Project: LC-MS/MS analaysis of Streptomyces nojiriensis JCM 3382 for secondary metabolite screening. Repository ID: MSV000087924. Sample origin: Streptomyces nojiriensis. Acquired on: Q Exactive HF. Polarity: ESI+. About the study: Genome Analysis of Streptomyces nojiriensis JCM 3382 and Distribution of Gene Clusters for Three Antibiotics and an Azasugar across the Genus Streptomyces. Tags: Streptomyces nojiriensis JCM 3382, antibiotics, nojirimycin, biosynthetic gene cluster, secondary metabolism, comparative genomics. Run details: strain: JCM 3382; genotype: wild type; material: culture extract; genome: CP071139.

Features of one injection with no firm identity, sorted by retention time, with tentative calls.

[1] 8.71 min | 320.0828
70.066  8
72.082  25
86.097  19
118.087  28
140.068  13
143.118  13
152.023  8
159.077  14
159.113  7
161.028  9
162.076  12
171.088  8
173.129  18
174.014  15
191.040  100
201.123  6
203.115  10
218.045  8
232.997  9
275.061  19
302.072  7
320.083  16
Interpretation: Precursor loses CH3NO to 275.061, C5H7NO3 to 191.040. Small ions: 118.087 C5H12NO2+, 86.097 C5H12N+. Formula candidates: C11H19N3O4PS+ 0.16.

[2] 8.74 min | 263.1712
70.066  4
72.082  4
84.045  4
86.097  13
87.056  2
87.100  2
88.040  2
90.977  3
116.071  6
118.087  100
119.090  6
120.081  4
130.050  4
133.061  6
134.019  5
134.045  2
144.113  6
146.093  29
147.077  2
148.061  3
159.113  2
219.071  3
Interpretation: Ion formula probably C10H23N4O4+. Another ion of the same compound would help confirm this.
Annotated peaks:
  70.066 C4H8N+
  72.082 C4H10N+
  86.097 C5H12N+
  116.071 C5H10NO2+
  118.087 C5H12NO2+
  120.081 C8H10N+
  130.050 C5H8NO3+
  133.061 C4H9N2O3+
  144.113 C6H14N3O+
  146.093 C5H12N3O2+

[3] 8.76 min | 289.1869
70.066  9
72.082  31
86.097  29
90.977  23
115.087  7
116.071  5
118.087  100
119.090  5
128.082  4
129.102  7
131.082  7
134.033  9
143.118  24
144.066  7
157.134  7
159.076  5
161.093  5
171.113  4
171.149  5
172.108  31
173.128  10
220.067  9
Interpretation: Small ions: 161.093 C6H13N2O3+, 157.134 C8H17N2O+, 144.066 C6H10NO3+, 143.118 C7H15N2O+, 131.082 C5H11N2O2+, 129.102 C6H13N2O+, 118.087 C5H12NO2+, 116.071 C5H10NO2+, 115.087 C5H11N2O+, 86.097 C5H12N+.

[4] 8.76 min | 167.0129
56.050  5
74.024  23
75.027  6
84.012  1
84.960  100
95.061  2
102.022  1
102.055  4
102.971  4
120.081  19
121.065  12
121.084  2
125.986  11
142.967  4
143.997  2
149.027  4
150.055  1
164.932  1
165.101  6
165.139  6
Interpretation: Small ions: 74.024 C2H4NO2+.

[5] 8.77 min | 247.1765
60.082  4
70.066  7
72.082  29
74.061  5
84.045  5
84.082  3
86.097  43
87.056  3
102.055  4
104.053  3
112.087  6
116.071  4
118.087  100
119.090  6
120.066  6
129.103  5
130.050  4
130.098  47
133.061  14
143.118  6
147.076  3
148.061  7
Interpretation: Small ions: 143.118 C7H15N2O+, 130.098 C5H12N3O+, 120.066 C4H10NO3+, 118.087 C5H12NO2+, 112.087 C5H10N3+, 86.097 C5H12N+. Formula candidates: C10H23N4O3+ 0.28.

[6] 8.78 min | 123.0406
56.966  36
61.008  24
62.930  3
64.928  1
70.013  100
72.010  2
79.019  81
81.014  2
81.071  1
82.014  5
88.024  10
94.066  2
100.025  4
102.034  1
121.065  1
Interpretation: Likely magnesium adduct ion: MgC4H7N2O+.

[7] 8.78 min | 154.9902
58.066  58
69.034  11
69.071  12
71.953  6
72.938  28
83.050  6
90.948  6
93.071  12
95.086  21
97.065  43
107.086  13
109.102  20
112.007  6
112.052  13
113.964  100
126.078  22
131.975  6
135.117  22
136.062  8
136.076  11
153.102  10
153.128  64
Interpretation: Likely iron adduct ion: FeC4H7N2O+. A better scan would help confirm this.

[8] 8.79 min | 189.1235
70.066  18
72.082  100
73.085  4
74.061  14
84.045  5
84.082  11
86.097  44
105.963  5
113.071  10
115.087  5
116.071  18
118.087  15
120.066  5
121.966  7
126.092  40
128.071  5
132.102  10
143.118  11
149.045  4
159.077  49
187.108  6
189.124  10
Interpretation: Ion C8H17N2O3+, likely [M+H]+ of C8H16N2O3; structure open.
Annotated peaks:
  70.066 C4H8N+
  72.082 C4H10N+
  74.061 C3H8NO+
  84.045 C4H6NO+
  84.082 C5H10N+
  86.097 C5H12N+
  113.071 C5H9N2O+ (C3H8O2 lost)
  115.087 C5H11N2O+ (C3H6O2 lost)
  116.071 C5H10NO2+ (C3H7NO lost)
  118.087 C5H12NO2+ (C3H5NO lost)
  120.066 C4H10NO3+ (C4H7N lost)
  126.092 C7H12NO+ (CH5NO2 lost)
  128.071 C6H10NO2+ (C2H7NO lost)
  132.102 C6H14NO2+ (C2H3NO lost)
  143.118 C7H15N2O+ (CH2O2 lost)
  159.077 C6H11N2O3+ (C2H6 lost)
  189.124 C8H17N2O3+ (precursor)

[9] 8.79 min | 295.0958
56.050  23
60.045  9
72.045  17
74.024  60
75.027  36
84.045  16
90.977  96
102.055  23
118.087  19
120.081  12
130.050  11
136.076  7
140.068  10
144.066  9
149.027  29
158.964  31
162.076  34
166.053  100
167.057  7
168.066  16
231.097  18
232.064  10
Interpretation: [M+H]+ of C10H18N2O6S; a weak lead is gamma-Glutamyl-methionine sulfoxide, C[S+]([O-])CCC(NC(=O)CCC(N)C(=O)O)C(=O)O or something close to it. Class: Carboxylic acids and derivatives.
Ranked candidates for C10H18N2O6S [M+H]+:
  gamma-Glutamyl-methionine sulfoxide, C[S+]([O-])CCC(NC(=O)CCC(N)C(=O)O)C(=O)O, p=35%
  C[S+]([O-])CCC(NC(=O)C(N)CCC(=O)O)C(=O)O, p=4%
  none of these, p=61%
Annotated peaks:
  56.050 C3H6N+
  60.045 C2H6NO+
  72.045 C3H6NO+
  74.024 C2H4NO2+
  75.027 C3H7S+
  84.045 C4H6NO+
  102.055 C4H8NO2+
  118.087 C5H12NO2+
  120.081 C8H10N+
  130.050 C5H8NO3+
  136.076 C8H10NO+
  144.066 C6H10NO3+
  149.027 C5H9O3S+
  162.076 C6H12NO4+
  166.053 C5H12NO3S+
  168.066 C8H10NO3+
  232.064 C9H14NO4S+ (CH5NO2 lost)

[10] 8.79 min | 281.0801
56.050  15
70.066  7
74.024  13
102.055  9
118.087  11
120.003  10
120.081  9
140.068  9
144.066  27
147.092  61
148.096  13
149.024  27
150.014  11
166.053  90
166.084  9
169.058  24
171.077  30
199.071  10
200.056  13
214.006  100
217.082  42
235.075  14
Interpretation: Precursor loses CH2O2 to 235.075. Small ions: 171.077 C7H11N2O3+, 149.024 C8H5O3+, 147.092 C9H11N2+, 144.066 C6H10NO3+, 120.081 C8H10N+, 118.087 C5H12NO2+, 102.055 C4H8NO2+.

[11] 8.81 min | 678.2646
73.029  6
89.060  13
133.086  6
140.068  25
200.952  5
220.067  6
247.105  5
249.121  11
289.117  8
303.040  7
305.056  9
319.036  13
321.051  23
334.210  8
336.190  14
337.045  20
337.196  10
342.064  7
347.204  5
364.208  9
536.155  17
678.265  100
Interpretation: Small ions: 133.086 C6H13O3+, 89.060 C4H9O2+, 73.029 C3H5O2+.

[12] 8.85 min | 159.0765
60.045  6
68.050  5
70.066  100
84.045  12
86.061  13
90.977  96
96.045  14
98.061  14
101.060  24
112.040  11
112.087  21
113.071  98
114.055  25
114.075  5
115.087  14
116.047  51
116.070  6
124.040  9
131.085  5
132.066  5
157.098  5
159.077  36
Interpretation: Ion C6H11N2O3+, likely [M+H]+ of C6H10N2O3; structure open.
Annotated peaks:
  60.045 C2H6NO+ (C4H5NO2 lost)
  68.050 C4H6N+ (C2H5NO3 lost)
  70.066 C4H8N+ (C2H3NO3 lost)
  84.045 C4H6NO+ (C2H5NO2 lost)
  86.061 C4H8NO+ (C2H3NO2 lost)
  96.045 C5H6NO+ (CH5NO2 lost)
  98.061 C5H8NO+ (CH3NO2 lost)
  101.060 C5H9O2+ (CH2N2O lost)
  112.040 C5H6NO2+ (CH5NO lost)
  113.071 C5H9N2O+ (CH2O2 lost)
  114.055 C5H8NO2+ (CH3NO lost)
  115.087 C5H11N2O+ (CO2 lost)
  116.070 C5H10NO2+ (HNCO lost)
  124.040 C6H6NO2+ (H2O + NH3 lost)
  132.066 C5H10NO3+ (HCN lost)
  159.077 C6H11N2O3+ (precursor)

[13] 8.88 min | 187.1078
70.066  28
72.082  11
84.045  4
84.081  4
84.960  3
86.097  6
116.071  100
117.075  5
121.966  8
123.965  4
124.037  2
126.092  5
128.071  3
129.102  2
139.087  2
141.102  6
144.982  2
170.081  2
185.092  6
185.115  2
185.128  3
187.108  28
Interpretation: [M+H]+ of C8H14N2O3; probably Alanyl-proline, CC(N)C(=O)N1CCCC1C(=O)O or a near isomer. Class: Carboxylic acids and derivatives.
Ranked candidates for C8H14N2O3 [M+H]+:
  Alanyl-proline, CC(N)C(=O)N1CCCC1C(=O)O, p=70%
  none of these, p=30%
Annotated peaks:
  70.066 C4H8N+
  72.082 C4H10N+
  84.045 C4H6NO+
  86.097 C5H12N+
  116.071 C5H10NO2+ (C3H5NO lost)
  126.092 C7H12NO+ (CH3NO2 lost)
  141.102 C7H13N2O+ (CH2O2 lost)
  187.108 C8H15N2O3+ (precursor)

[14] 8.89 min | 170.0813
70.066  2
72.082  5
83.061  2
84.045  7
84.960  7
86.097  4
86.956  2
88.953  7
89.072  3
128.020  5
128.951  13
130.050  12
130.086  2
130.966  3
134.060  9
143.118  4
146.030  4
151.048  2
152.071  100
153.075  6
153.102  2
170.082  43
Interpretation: [M+H]+ of C8H11NO3; best candidate, uncertain: pyridoxine, Cc1ncc(CO)c(CO)c1O.
Ranked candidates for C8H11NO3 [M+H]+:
  pyridoxine, Cc1ncc(CO)c(CO)c1O, p=65%
  none of these, p=35%
Annotated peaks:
  72.082 C4H10N+ (C4H2O3 lost)
  84.045 C4H6NO+ (C4H6O2 lost)
  130.050 C5H8NO3+ (C3H4 lost)
  134.060 C8H8NO+ (2 H2O lost)
  152.071 C8H10NO2+ (H2O lost)
  170.082 C8H12NO3+ (precursor)

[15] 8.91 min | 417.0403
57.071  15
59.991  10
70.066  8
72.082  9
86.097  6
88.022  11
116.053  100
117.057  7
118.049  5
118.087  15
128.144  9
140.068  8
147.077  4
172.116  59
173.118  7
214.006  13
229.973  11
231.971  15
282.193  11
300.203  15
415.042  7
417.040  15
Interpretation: Small ions: 128.144 C8H18N+, 118.087 C5H12NO2+, 86.097 C5H12N+.

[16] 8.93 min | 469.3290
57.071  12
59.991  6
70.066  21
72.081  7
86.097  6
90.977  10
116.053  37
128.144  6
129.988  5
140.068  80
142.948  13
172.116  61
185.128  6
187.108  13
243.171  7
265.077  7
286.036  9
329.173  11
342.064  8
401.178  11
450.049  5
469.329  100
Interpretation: Small ions: 128.144 C8H18N+, 86.097 C5H12N+, 72.081 C4H10N+.

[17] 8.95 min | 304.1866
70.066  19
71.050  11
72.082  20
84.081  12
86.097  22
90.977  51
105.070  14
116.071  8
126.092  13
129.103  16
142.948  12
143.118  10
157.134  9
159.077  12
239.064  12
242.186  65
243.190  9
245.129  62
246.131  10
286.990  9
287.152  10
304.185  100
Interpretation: Small ions: 159.077 C6H11N2O3+, 157.134 C8H17N2O+, 143.118 C7H15N2O+, 129.103 C6H13N2O+, 126.092 C7H12NO+, 116.071 C5H10NO2+, 86.097 C5H12N+, 84.081 C5H10N+.

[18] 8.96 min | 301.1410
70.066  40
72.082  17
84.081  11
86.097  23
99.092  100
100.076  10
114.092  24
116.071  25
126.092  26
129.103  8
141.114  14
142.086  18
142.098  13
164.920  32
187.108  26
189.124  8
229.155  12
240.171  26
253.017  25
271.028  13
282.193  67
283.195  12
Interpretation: Small ions: 142.098 C6H12N3O+, 142.086 C7H12NO2+, 141.114 C6H13N4+, 129.103 C6H13N2O+, 126.092 C7H12NO+, 116.071 C5H10NO2+, 114.092 C6H12NO+, 100.076 C5H10NO+, 99.092 C5H11N2+, 86.097 C5H12N+, 84.081 C5H10N+.

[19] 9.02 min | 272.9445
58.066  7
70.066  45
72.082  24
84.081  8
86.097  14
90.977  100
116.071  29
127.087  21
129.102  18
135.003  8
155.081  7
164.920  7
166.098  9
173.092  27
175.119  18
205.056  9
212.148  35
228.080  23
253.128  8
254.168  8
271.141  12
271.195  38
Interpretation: Unassigned.

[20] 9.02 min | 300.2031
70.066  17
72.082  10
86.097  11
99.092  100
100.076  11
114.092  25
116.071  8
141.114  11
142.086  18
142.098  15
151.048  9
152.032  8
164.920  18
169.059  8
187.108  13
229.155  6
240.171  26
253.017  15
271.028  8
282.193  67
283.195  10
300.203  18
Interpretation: Ion C13H26N5O3+, likely [M+H]+ of C13H25N5O3; structure open.
Ranked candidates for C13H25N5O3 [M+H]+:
  CC(=O)NC(C(=O)NC(C=O)CCCNC(=N)N)C(C)C (in silico), p=15%
  none of these, p=85%
Annotated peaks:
  70.066 C4H8N+
  72.082 C4H10N+
  86.097 C5H12N+
  99.092 C5H11N2+
  100.076 C5H10NO+
  114.092 C6H12NO+
  116.071 C5H10NO2+
  141.114 C6H13N4+
  142.086 C7H12NO2+
  142.098 C6H12N3O+
  187.108 C8H15N2O3+
  229.155 C11H21N2O3+ (C2H5N3 lost)
  240.171 C12H22N3O2+ (CH4N2O lost)
  282.193 C13H24N5O2+ (H2O lost)
  300.203 C13H26N5O3+ (precursor)

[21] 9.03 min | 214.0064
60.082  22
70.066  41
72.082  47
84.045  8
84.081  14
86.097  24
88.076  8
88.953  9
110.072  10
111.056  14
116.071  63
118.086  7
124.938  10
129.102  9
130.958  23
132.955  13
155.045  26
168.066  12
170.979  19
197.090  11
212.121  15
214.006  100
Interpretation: No confident match or formula.

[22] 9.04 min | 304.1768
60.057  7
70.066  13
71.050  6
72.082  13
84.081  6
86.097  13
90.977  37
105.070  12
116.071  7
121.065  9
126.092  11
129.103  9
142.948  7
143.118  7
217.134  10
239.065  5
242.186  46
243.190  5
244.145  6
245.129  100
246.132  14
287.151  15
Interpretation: Precursor loses NH3 to 287.151. Small ions: 143.118 C7H15N2O+, 129.103 C6H13N2O+, 126.092 C7H12NO+, 116.071 C5H10NO2+, 86.097 C5H12N+, 84.081 C5H10N+.
